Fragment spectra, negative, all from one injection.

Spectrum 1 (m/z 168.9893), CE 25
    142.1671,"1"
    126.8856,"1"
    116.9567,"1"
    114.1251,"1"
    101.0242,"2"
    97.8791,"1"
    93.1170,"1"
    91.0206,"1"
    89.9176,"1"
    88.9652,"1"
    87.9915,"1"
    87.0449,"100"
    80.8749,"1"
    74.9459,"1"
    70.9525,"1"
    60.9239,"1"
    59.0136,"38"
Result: Unknown. Retention 14.2 min.

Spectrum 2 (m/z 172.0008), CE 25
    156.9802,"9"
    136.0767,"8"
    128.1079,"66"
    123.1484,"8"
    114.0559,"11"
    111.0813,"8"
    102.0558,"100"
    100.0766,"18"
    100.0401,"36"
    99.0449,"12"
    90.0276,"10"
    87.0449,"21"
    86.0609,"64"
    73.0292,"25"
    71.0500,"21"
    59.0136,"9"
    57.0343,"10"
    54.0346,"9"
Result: No confident match or formula. Retention 14.2 min.

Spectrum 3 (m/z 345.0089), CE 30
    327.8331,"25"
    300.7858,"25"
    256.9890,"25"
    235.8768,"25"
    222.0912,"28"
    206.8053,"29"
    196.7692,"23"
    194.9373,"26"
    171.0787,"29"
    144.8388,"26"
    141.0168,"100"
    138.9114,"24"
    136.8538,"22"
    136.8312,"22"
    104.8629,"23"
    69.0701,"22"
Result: Reads as inorganic or metal-containing ion. Estimated probability 0.65. Retention 14.2 min.

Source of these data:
MS platform: Thermo Scientific Orbitrap Fusion
Run type: blank
Project: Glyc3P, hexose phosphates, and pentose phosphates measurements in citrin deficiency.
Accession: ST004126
